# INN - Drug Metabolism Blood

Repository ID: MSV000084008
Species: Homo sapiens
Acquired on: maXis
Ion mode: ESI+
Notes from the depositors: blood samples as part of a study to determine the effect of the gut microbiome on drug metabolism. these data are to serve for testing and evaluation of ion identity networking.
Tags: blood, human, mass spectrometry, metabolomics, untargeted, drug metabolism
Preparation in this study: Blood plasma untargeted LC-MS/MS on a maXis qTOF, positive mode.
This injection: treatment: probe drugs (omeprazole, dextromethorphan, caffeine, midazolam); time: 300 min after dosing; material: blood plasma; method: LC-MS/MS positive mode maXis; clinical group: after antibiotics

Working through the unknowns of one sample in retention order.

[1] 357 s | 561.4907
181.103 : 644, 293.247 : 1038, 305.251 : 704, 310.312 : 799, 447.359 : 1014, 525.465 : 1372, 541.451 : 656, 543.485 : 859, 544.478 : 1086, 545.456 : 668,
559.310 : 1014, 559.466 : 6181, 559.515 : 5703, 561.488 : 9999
Tentative composition C36H65O4+. This scan alone may not settle the call. Much of the strong signal is not assigned to this ion.

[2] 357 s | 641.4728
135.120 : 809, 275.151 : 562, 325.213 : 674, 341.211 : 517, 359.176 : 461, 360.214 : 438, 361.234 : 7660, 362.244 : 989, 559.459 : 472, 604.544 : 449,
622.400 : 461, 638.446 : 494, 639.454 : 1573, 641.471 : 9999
Tentative composition C40H65O6+. This scan alone may not settle the call.

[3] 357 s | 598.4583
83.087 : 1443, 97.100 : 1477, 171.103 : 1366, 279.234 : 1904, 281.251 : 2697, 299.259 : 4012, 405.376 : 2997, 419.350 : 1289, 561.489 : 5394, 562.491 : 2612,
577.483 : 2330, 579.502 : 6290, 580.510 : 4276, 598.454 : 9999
Low-mass fragments fit 97.100 C7H13+, 83.087 C6H11+.

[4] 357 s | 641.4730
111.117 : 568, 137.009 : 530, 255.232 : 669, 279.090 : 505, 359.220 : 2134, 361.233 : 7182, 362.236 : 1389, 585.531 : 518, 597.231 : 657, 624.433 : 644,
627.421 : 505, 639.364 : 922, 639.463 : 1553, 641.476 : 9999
Tentative composition C40H65O6+. This scan alone may not settle the call.

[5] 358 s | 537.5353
79.055 : 1039 = C6H7+, 212.246 : 894, 281.300 : 2245, 282.279 : 9999 = C18H36NO+, 283.285 : 4240, 299.308 : 2807 = C18H39N2O+, 300.304 : 1227, 469.352 : 915, 503.455 : 1039, 519.461 : 1372,
523.290 : 1019, 535.137 : 1019, 535.413 : 1351, 537.534 : 5029 = precursor
[M+H]+ of C34H68N2O2; a weak lead is N-[2-(hexadecanoylamino)ethyl]hexadecanamide, CCCCCCCCCCCCCCCC(=O)NCCNC(=O)CCCCCCCCCCCCCCC or something close to it. Class: Fatty Acyls. This scan alone may not settle the call.
Ranked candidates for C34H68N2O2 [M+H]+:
- N-[2-(hexadecanoylamino)ethyl]hexadecanamide, CCCCCCCCCCCCCCCC(=O)NCCNC(=O)CCCCCCCCCCCCCCC (0.63)
- something else (0.37)

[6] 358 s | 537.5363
221.156 : 1326 = C14H21O2+, 281.295 : 2478 = C18H37N2+, 282.281 : 9999 = C18H36NO+, 283.283 : 3957, 284.284 : 1087, 299.309 : 3803 = C18H39N2O+, 311.301 : 1979, 469.437 : 1174, 499.447 : 1261, 503.462 : 1782,
504.445 : 1587, 517.467 : 1609, 519.469 : 1870, 537.535 : 8324 = precursor
Tentative composition C34H69N2O2+.
Ranked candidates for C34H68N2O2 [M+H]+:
- N-[2-(hexadecanoylamino)ethyl]hexadecanamide, CCCCCCCCCCCCCCCC(=O)NCCNC(=O)CCCCCCCCCCCCCCC (0.32)
- something else (0.68)

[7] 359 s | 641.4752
130.100 : 848, 222.081 : 709, 232.998 : 709, 299.266 : 1384, 328.938 : 813, 335.155 : 709, 359.223 : 1816 = C22H31O4+, 361.234 : 9999 = C22H33O4+, 362.234 : 1972, 363.260 : 831,
521.358 : 796, 605.371 : 1072, 639.463 : 779, 641.471 : 9706
Tentative composition C40H65O6+. This scan alone may not settle the call.

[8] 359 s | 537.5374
261.249 : 457, 281.294 : 3139 = C18H37N2+, 282.280 : 9999 = C18H36NO+, 283.280 : 1913, 284.289 : 495, 295.227 : 457, 299.306 : 2883 = C18H39N2O+, 300.311 : 1788, 499.455 : 599, 501.466 : 837,
534.451 : 742, 535.392 : 580, 535.427 : 485, 537.532 : 4663 = precursor
[M+H]+ of C34H68N2O2; a weak lead is N-[2-(hexadecanoylamino)ethyl]hexadecanamide, CCCCCCCCCCCCCCCC(=O)NCCNC(=O)CCCCCCCCCCCCCCC or something close to it. Class: Fatty Acyls. This scan alone may not settle the call.
Ranked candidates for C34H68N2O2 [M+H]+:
- N-[2-(hexadecanoylamino)ethyl]hexadecanamide, CCCCCCCCCCCCCCCC(=O)NCCNC(=O)CCCCCCCCCCCCCCC (0.63)
- something else (0.37)

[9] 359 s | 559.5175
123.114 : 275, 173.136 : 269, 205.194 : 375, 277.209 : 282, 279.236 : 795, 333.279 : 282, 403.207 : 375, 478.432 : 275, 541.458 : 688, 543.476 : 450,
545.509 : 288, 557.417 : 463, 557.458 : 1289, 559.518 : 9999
Composition C34H68N2NaO2+; not identified further. Another ion of the same compound would help confirm this.

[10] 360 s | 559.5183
95.086 : 328 = C7H11+, 199.000 : 266, 277.289 : 266, 307.277 : 230 = C19H35N2O+, 341.281 : 230, 389.365 : 266, 402.346 : 266, 507.451 : 379, 525.471 : 317, 527.508 : 435,
539.395 : 241, 543.481 : 968 = C33H64N2NaO2+ loss of CH4, 557.438 : 926, 559.517 : 9999 = precursor
[M+Na]+ of C34H68N2O2; a weak lead is N-[2-(hexadecanoylamino)ethyl]hexadecanamide, CCCCCCCCCCCCCCCC(=O)NCCNC(=O)CCCCCCCCCCCCCCC or something close to it. Class: Fatty Acyls. Another ion of the same compound would help confirm this.

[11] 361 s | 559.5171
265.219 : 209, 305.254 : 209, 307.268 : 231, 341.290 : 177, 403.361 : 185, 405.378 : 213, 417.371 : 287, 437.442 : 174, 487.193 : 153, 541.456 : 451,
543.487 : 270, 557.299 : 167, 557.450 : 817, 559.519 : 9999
Tentative composition C34H68N2NaO2+. Another ion of the same compound would help confirm this.

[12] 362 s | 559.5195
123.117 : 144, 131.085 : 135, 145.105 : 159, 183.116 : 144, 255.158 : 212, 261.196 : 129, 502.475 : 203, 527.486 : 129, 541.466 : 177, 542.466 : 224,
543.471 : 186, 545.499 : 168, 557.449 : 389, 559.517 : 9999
Composition C34H68N2NaO2+; not identified further. Another ion of the same compound would help confirm this.

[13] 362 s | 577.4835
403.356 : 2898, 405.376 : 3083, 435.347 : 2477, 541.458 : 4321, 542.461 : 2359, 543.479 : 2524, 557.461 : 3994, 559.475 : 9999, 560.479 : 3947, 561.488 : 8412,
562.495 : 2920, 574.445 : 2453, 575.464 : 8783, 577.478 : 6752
Tentative composition C36H65O5+.

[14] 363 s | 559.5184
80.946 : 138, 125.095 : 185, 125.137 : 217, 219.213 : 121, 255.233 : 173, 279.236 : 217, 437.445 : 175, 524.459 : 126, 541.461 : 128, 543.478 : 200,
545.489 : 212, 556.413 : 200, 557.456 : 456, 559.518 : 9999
Composition C34H68N2NaO2+; not identified further. Another ion of the same compound would help confirm this.

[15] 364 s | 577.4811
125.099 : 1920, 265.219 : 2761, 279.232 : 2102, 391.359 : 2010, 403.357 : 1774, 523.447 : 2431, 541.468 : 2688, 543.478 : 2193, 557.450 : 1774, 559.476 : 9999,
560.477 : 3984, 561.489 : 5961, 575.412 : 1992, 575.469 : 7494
Mass differences fit H2O to 559.476, 3 H2O to 523.447. Formula candidates: C36H65O5+, score 0.50. Top candidate: [M+H]+ of C36H64O5. If C36H65O5+: assigned ions: 559.476 C36H63O4+, 541.468 C36H61O3+, 523.447 C36H59O2+, 403.357 C27H47O2+, 391.359 C26H47O2+, 279.232 C18H31O2+, 265.219 C17H29O2+.

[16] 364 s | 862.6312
264.270 : 6855 = C18H34N+, 265.274 : 1739, 282.277 : 2737 = C18H36NO+, 490.512 : 1791, 502.506 : 2378, 503.506 : 1483, 520.507 : 9999 = C34H66NO2+, 521.512 : 2558, 538.522 : 2403 = C34H68NO3+, 539.535 : 1254 = C35H71O3+,
682.570 : 1202, 821.294 : 1279, 844.615 : 2480 = C46H86NO12+ loss of H2O, 845.621 : 1483
Probably Hex2Cer 34:1;O2, C46H87NO13, as [M+H]+.

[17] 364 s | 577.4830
279.234 : 2412 = C18H31O2+, 293.249 : 1874 = C19H33O2+, 405.377 : 2041 = C27H49O2+ loss of C9H16O3, 420.397 : 2337, 449.361 : 1892 = C28H49O4+ loss of C8H16O, 541.459 : 3134 = C36H61O3+ loss of 2 H2O, 543.482 : 2932, 557.463 : 1744, 559.472 : 9999 = C36H63O4+ loss of H2O, 560.481 : 4006,
561.486 : 6083, 574.447 : 2003, 575.464 : 5864, 577.483 : 6308 = precursor
Tentative composition C36H65O5+.

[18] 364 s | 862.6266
188.098 : 1161, 252.278 : 1634, 264.271 : 9247 = C18H34N+, 265.274 : 1161, 282.284 : 1764, 502.496 : 1592 = C34H64NO+, 503.499 : 1849, 520.507 : 9999 = C34H66NO2+, 521.521 : 3891, 538.515 : 2558 = C34H68NO3+,
559.522 : 1505, 844.623 : 1720 = C46H86NO12+ loss of H2O, 845.585 : 1570, 862.633 : 1592 = precursor
Probably Hex2Cer 34:1;O2, C46H87NO13, as [M+H]+.

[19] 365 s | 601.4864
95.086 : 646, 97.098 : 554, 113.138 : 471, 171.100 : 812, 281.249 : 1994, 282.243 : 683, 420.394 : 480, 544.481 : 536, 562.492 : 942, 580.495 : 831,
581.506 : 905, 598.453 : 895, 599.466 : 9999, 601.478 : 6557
Tentative composition C38H65O5+. This scan alone may not settle the call.

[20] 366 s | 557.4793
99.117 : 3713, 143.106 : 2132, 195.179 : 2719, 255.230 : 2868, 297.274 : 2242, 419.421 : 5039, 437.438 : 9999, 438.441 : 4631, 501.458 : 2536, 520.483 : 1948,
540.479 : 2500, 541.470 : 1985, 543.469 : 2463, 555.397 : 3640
Formula candidates: C33H65O6+, score 0.55. Top candidate: [M+H]+ of C33H64O6. If C33H65O6+: fragments: 543.469 C32H63O6+, 501.458 C30H61O5+, 437.438 C29H57O2+, 419.421 C29H55O+, 255.230 C16H31O2+, 143.106 C8H15O2+, 99.117 C7H15+.

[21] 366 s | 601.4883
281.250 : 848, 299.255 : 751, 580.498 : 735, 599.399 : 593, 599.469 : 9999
Tentative composition C38H65O5+. This scan alone may not settle the call.

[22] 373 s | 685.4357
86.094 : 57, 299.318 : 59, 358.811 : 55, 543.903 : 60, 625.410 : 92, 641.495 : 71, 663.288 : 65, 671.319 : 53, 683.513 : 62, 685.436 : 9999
Composition C42H63NaO4P+; not identified further. Another ion of the same compound would help confirm this.

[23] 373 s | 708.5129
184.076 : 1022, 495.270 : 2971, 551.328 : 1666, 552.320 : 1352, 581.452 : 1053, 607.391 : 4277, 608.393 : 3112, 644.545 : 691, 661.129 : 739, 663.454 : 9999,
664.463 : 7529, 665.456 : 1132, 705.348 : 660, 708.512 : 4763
Mass differences fit C2H7N to 663.454. Formula candidates: C37H75NO9P+, score 0.13.

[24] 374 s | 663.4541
383.144 : 1012 = C22H24O4P+, 439.209 : 1312, 440.204 : 875, 495.268 : 4936 = C30H40O4P+ loss of C12H24, 496.277 : 2438, 551.327 : 6274 = C34H48O4P+ loss of C8H16, 552.330 : 1825, 607.391 : 6161 = C38H56O4P+ loss of C4H8, 608.389 : 3088, 609.414 : 800 = C38H58O4P+ loss of C4H6,
625.426 : 2113, 626.430 : 1362, 661.499 : 1450, 663.455 : 9999 = precursor
[M+H]+ of C42H63O4P; best candidate, uncertain: Tris(2,4-di-tert-butylphenyl)phosphate, CC(C)(C)c1ccc(OP(=O)(Oc2ccc(C(C)(C)C)cc2C(C)(C)C)Oc2ccc(C(C)(C)C)cc2C(C)(C)C)c(C(C)(C)C)c1.
Ranked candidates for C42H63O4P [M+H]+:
- Tris(2,4-di-tert-butylphenyl)phosphate, CC(C)(C)c1ccc(OP(=O)(Oc2ccc(C(C)(C)C)cc2C(C)(C)C)Oc2ccc(C(C)(C)C)cc2C(C)(C)C)c(C(C)(C)C)c1 (0.63)
- something else (0.37)

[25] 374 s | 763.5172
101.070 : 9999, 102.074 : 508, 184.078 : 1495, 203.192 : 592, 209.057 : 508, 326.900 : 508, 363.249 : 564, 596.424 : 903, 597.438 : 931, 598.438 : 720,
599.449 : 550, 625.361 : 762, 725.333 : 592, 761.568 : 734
Tentative composition C42H77NaO8P+. Another ion of the same compound would help confirm this. Much of the strong signal is not assigned to this ion.

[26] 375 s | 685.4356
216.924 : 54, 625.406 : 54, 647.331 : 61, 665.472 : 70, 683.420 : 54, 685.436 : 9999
Composition C42H63NaO4P+; not identified further. Another ion of the same compound would help confirm this.

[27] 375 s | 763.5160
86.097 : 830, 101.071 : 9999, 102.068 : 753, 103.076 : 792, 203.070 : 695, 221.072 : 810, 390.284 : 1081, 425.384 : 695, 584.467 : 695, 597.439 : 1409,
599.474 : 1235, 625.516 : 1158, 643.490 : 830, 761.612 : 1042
Low-mass fragments fit 101.071 C4H9N2O+, 86.097 C5H12N+.

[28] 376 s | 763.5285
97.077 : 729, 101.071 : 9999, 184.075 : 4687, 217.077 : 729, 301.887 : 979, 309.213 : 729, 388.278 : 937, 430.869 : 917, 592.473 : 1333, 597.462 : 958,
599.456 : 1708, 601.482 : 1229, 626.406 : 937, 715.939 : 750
Mass differences fit C6H10O5 to 601.482. Low-mass fragments fit 101.071 C4H9N2O+, 97.077 C5H9N2+.

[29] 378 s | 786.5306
124.086 : 3249, 129.064 : 708, 184.076 : 9999, 185.076 : 908, 186.081 : 1053, 424.729 : 690, 472.756 : 781, 487.246 : 1089 = C24H40O8P+, 564.377 : 798, 617.479 : 2976 = C38H65O6+ loss of C4H12NO4P,
626.425 : 908, 663.454 : 1125, 681.307 : 744, 744.321 : 817
Tentative composition C42H77NO10P+. This scan alone may not settle the call.
